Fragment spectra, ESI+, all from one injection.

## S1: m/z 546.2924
70.0650 : 650 [C4H8N+]; 116.0689 : 1129 [C5H10NO2+]; 131.1162 : 171; 136.0735 : 1190 [C6H8N4+•]; 143.1155 : 1171; 144.1187 : 126; 171.1126 : 659 [C8H15N2O2+]; 197.1288 : 130; 227.0991 : 255; 233.1267 : 10000 [C13H17N2O2+]; 234.1296 : 1537; 235.1363 : 113; 261.1223 : 4993 [C14H17N2O3+]; 262.1246 : 887; 268.1642 : 707 [C13H22N3O3+]; 269.1692 : 134; 279.1318 : 1899 [C14H19N2O4+]; 280.1348 : 264; 376.1863 : 2223; 377.1898 : 517; 403.2282 : 134; 521.2855 : 126
Call: [M+H]+ of C27H39N5O7; a weak lead is CC(N)C(=O)NC(C(=O)N1CCCC1C(=O)NC(Cc1ccc(O)cc1)C(=O)N1CCCC1C(=O)O)C(C)C or something close to it. Confidence 0.64. RT 3.5 min.
Chance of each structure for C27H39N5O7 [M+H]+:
- CC(N)C(=O)NC(C(=O)N1CCCC1C(=O)NC(Cc1ccc(O)cc1)C(=O)N1CCCC1C(=O)O)C(C)C 64%
- not listed 36%

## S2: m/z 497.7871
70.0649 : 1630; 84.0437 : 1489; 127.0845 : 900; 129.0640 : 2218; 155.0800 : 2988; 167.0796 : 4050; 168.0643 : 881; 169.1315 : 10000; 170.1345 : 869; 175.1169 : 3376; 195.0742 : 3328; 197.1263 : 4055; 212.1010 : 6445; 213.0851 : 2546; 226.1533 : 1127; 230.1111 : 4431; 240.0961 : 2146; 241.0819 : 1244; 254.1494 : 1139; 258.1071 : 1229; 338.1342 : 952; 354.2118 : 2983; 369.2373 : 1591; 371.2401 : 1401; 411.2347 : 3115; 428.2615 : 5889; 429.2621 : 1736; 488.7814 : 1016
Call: By mass alone: 84.0437 C4H6NO+, 70.0649 C4H8N+. Often a marker: 70.0649 (proline immonium); isomers are possible. RT 3.5 min.

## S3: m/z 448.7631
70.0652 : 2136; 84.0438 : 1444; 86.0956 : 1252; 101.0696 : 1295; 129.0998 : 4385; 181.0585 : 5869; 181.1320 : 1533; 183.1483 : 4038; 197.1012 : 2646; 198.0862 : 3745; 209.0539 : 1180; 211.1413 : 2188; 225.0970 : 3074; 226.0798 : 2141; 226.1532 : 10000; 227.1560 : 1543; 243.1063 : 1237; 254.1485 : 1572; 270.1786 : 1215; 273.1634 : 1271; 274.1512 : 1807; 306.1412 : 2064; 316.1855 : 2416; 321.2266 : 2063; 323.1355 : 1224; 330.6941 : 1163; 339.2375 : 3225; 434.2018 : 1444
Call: By mass alone: 101.0696 C4H9N2O+, 86.0956 C5H12N+, 84.0438 C4H6NO+, 70.0652 C4H8N+. Often a marker: 70.0652 (proline immonium); isomers are possible. RT 3.5 min.

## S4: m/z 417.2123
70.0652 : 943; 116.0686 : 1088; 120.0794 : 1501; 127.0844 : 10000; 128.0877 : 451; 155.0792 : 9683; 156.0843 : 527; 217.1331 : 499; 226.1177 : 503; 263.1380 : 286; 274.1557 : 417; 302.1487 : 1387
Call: Ion formula probably C21H29N4O5+. The call may need more than this one scan. RT 3.6 min.

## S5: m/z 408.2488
86.0954 : 10000 [C5H12N+]; 87.0981 : 993; 123.0378 : 227; 136.0740 : 2362 [C8H10NO+]; 165.0547 : 966; 171.1824 : 259; 182.0787 : 1908 [C9H12NO3+]; 199.1788 : 5566 [C11H23N2O+]; 200.1833 : 856; 227.1761 : 594; 249.1587 : 282; 295.1611 : 1365 [C15H23N2O4+]; 296.1776 : 272
Call: [M+H]+ of C21H33N3O5; a weak lead is Ile-Ile-Tyr, CCC(C)C(N)C(=O)NC(C(=O)NC(Cc1ccc(O)cc1)C(=O)O)C(C)CC or something close to it. Likely class: Polypeptides. Confidence 0.53. RT 3.6 min.
Chance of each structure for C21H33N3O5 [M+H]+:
- Ile-Ile-Tyr, CCC(C)C(N)C(=O)NC(C(=O)NC(Cc1ccc(O)cc1)C(=O)O)C(C)CC 14%
- Ile-Leu-Tyr, CCC(C)C(N)C(=O)NC(CC(C)C)C(=O)NC(Cc1ccc(O)cc1)C(=O)O 8%
- Leu-Leu-Tyr, CC(C)CC(N)C(=O)NC(CC(C)C)C(=O)NC(Cc1ccc(O)cc1)C(=O)O 6%
- Leu-Ile-Tyr, CCC(C)C(NC(=O)C(N)CC(C)C)C(=O)NC(Cc1ccc(O)cc1)C(=O)O 6%
- not listed 66%

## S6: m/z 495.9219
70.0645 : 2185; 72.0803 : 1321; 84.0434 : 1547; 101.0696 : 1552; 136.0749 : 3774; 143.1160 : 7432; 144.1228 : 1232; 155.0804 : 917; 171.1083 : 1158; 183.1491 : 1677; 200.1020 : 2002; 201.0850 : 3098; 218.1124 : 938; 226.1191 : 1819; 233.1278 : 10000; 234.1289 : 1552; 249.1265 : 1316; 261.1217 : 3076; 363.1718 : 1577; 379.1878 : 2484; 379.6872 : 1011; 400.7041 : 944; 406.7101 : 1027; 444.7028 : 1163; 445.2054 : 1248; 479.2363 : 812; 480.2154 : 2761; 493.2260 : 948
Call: By mass alone: 144.1228 C5H14N5+, 101.0696 C4H9N2O+, 84.0434 C4H6NO+, 72.0803 C4H10N+, 70.0645 C4H8N+. Often a marker: 84.0434 (glutamate or glutamine fragment), 70.0645 (proline immonium); isomers are possible. RT 3.8 min.

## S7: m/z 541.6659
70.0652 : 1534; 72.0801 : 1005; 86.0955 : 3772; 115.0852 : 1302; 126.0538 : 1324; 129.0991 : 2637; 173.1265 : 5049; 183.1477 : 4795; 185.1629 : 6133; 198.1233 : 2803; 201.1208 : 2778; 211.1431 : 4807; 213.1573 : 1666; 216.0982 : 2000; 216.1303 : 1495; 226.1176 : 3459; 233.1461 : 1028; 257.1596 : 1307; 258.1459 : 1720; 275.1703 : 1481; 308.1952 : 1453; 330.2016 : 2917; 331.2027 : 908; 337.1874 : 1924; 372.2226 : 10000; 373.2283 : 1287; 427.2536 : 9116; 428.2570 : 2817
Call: By mass alone: 115.0852 C5H11N2O+, 86.0955 C5H12N+, 72.0801 C4H10N+, 70.0652 C4H8N+. Often a marker: 86.0955 (leucine or isoleucine immonium), 70.0652 (proline immonium); isomers are possible. RT 3.8 min.

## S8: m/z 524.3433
70.0646 : 828 [C4H8N+]; 86.0946 : 556; 116.0678 : 1788; 169.1320 : 10000 [C9H17N2O+]; 170.1353 : 771; 183.1491 : 512 [C10H19N2O+]; 185.1624 : 2142; 197.1260 : 7139 [C10H17N2O2+]; 198.1286 : 1265; 211.1430 : 733 [C11H19N2O2+]; 213.1593 : 3027 [C11H21N2O2+]; 215.1368 : 1005 [C10H19N2O3+]; 310.2104 : 2642 [C16H28N3O3+]; 312.1923 : 2017 [C17H28O5+•]; 313.1944 : 992
Call: [M+H]+ of C26H45N5O6; a weak lead is CC(C)CC(NC(=O)C(N)C(C)C)C(=O)N1CCCC1C(=O)NC(C(=O)N1CCCC1C(=O)O)C(C)C or something close to it. Likely class: Polypeptides. Confidence 0.59. RT 3.9 min.
Chance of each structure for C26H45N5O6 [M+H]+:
- CC(C)CC(NC(=O)C(N)C(C)C)C(=O)N1CCCC1C(=O)NC(C(=O)N1CCCC1C(=O)O)C(C)C 59%
- CCC(C)C(NC(=O)C(N)C(C)C)C(=O)N1CCCC1C(=O)NC(C(=O)N1CCCC1C(=O)O)C(C)C (in silico) 3%
- not listed 38%

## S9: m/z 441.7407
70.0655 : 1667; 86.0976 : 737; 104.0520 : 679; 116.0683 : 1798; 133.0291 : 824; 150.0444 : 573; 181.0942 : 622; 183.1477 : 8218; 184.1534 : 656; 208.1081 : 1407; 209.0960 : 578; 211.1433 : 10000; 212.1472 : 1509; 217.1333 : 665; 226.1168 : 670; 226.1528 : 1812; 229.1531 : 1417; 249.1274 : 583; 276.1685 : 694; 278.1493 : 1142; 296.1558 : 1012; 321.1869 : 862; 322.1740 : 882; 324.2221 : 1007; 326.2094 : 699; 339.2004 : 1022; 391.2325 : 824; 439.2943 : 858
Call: By mass alone: 70.0655 C4H8N+. Often a marker: 70.0655 (proline immonium); isomers are possible. RT 3.9 min.

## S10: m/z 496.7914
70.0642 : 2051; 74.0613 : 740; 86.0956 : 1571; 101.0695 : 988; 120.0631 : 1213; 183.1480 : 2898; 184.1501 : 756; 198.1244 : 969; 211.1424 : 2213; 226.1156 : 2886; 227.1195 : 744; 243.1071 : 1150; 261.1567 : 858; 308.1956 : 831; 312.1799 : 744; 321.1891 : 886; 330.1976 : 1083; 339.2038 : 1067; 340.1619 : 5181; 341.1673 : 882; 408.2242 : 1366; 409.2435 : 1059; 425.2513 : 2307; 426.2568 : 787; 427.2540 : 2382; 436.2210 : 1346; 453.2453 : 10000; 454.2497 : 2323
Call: By mass alone: 101.0695 C4H9N2O+, 86.0956 C5H12N+, 70.0642 C4H8N+. Often a marker: 86.0956 (leucine or isoleucine immonium), 70.0642 (proline immonium); isomers are possible. RT 4.0 min.

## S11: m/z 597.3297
86.0942 : 1248; 110.0707 : 950 [C5H8N3+]; 115.0855 : 670 [C5H11N2O+]; 126.0533 : 694 [C6H8NO2+]; 157.0587 : 969 [C6H9N2O3+]; 174.0851 : 908 [C6H12N3O3+]; 183.1484 : 2477 [C10H19N2O+]; 184.0706 : 959 [C7H10N3O3+]; 195.1086 : 838; 198.1245 : 1052; 202.0816 : 2690 [C7H12N3O4+]; 211.1438 : 2043 [C11H19N2O2+]; 226.1166 : 4138 [C10H16N3O3+]; 238.1189 : 847; 243.1087 : 810; 297.1584 : 1671 [C18H21N2O2+]; 308.1987 : 2007 [C21H26NO+]; 312.1920 : 959; 315.1648 : 1602 [C13H23N4O5+]; 330.1997 : 2192 [C15H28N3O5+]; 331.2010 : 717; 340.1613 : 7925 [C19H22N3O3+]; 341.1674 : 1187; 425.2489 : 1392; 427.2549 : 10000; 428.2564 : 3044; 453.2445 : 4368 [C25H33N4O4+]; 454.2500 : 856
Call: C32H45N4O7+; most likely C32H44N4O7 as [M+H]+. No structure assigned. A better scan would help confirm this. Confidence 0.84. RT 4.1 min.
Chance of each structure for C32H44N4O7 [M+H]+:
- COc1cc(C=CC(=O)NCCCNCCCCN(CCCNC(C)=O)C(=O)C=Cc2ccc(O)c(OC)c2)ccc1O (in silico) 6%
- COc1cc(C=CC(=O)NCCCNCCCCN(CCCNC(=O)C=Cc2ccc(O)c(OC)c2)C(C)=O)ccc1O (in silico) 4%
- not listed 90%

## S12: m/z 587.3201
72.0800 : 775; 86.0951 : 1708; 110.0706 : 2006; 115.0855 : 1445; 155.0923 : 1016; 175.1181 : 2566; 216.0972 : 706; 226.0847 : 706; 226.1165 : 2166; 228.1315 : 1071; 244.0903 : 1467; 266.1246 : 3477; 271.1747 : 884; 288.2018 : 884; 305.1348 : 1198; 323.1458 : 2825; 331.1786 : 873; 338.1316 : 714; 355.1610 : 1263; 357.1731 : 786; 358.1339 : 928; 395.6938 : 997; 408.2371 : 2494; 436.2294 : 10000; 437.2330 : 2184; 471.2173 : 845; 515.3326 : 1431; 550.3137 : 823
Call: By mass alone: 115.0855 C5H11N2O+, 86.0951 C5H12N+, 72.0800 C4H10N+. Often a marker: 86.0951 (leucine or isoleucine immonium); isomers are possible. RT 4.1 min.

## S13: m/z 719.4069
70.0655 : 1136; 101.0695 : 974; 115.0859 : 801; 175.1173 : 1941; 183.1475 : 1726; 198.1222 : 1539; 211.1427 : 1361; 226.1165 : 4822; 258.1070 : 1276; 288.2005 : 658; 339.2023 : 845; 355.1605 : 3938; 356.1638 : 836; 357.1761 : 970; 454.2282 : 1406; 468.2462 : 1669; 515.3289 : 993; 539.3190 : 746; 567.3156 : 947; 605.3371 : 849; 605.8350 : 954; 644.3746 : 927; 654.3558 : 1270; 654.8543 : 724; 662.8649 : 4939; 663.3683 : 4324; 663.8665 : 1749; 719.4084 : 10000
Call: Neutral losses: C2H5NO2 to 644.3746. By mass alone: 115.0859 C5H11N2O+, 101.0695 C4H9N2O+, 70.0655 C4H8N+. Often a marker: 70.0655 (proline immonium); isomers are possible. RT 4.1 min.

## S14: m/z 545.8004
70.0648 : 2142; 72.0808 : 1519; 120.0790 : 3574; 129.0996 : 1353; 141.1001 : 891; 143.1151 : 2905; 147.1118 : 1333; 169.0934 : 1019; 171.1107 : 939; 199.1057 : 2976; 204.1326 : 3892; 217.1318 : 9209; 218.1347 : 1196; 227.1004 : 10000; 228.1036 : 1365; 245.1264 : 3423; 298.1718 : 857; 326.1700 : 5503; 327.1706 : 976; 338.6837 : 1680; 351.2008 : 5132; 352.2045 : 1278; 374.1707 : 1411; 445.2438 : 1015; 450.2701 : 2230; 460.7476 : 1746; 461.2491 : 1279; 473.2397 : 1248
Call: By mass alone: 72.0808 C4H10N+, 70.0648 C4H8N+. Often a marker: 70.0648 (proline immonium); isomers are possible. RT 4.2 min.

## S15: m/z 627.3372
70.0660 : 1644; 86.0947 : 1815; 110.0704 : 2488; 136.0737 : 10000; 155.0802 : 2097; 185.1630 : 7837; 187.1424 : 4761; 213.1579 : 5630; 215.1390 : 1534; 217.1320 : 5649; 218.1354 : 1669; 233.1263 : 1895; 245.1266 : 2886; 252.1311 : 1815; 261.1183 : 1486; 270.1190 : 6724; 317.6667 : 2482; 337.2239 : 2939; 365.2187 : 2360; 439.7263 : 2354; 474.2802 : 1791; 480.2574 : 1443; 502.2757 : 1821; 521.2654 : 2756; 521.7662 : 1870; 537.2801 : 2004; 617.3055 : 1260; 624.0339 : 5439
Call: By mass alone: 86.0947 C5H12N+. Often a marker: 86.0947 (leucine or isoleucine immonium); isomers are possible. RT 4.2 min.

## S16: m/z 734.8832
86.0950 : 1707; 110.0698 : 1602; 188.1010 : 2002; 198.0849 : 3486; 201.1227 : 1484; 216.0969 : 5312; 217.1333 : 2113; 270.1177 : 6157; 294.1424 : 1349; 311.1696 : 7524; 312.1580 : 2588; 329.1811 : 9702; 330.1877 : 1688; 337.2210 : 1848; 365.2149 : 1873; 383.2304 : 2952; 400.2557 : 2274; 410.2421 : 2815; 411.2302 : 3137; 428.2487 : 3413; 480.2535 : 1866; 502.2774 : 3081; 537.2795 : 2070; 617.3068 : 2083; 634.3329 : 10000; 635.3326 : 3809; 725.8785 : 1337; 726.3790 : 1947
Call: By mass alone: 110.0698 C5H8N3+, 86.0950 C5H12N+. Often a marker: 110.0698 (histidine immonium), 86.0950 (leucine or isoleucine immonium); isomers are possible. RT 4.2 min.

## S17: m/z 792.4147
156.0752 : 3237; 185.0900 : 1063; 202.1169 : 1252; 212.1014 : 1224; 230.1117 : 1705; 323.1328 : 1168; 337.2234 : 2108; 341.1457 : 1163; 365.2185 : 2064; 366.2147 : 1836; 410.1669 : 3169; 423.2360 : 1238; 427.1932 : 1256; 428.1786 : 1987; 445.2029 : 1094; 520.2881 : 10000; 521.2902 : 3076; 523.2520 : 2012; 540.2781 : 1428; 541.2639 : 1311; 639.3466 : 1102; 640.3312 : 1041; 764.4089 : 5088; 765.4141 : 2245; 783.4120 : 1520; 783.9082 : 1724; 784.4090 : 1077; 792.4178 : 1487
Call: By mass alone: 156.0752 C6H10N3O2+. RT 4.3 min.

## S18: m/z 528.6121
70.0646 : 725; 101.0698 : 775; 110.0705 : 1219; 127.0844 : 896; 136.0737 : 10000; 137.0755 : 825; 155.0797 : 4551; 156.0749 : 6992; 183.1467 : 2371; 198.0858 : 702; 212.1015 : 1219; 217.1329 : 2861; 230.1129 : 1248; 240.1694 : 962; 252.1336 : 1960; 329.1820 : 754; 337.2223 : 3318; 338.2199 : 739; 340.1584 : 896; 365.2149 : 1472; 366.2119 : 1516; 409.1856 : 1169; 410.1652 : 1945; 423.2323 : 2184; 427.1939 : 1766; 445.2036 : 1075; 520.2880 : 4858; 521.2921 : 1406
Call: By mass alone: 156.0749 C6H10N3O2+, 101.0698 C4H9N2O+, 70.0646 C4H8N+. RT 4.3 min.

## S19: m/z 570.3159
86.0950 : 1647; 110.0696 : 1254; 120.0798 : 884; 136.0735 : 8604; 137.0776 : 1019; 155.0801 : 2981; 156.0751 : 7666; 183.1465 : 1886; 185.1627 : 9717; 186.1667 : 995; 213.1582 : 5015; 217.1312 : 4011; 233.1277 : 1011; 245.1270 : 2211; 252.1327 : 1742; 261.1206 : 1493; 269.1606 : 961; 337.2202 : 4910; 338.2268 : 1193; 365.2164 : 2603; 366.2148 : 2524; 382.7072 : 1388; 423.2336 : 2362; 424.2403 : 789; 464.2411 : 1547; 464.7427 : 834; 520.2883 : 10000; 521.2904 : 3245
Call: By mass alone: 156.0751 C6H10N3O2+, 120.0798 C8H10N+, 86.0950 C5H12N+. Often a marker: 86.0950 (leucine or isoleucine immonium); isomers are possible. RT 4.3 min.

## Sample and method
Source given for the study: food metagenome
MS platform: maXis
Study design: A survey of commercially available and homemade beverages (beer, wine, spirits, coffee, tea, milk, juices, soda, kombucha) profiled by untargeted LC-MS/MS for a global foodomics reference. Samples are different beverage types without designed replicates or interventions.
Preparation in this study: Standard global foodomics ethanol extraction; C18 reversed-phase UHPLC; Bruker maXis Impact QTOF, positive polarity LC-MS/MS.
Method: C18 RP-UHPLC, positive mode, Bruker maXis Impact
Beverage category: milk_cow
Material: whole milk
Extract: ethanol extraction
Title: GFOP beverage
Accession: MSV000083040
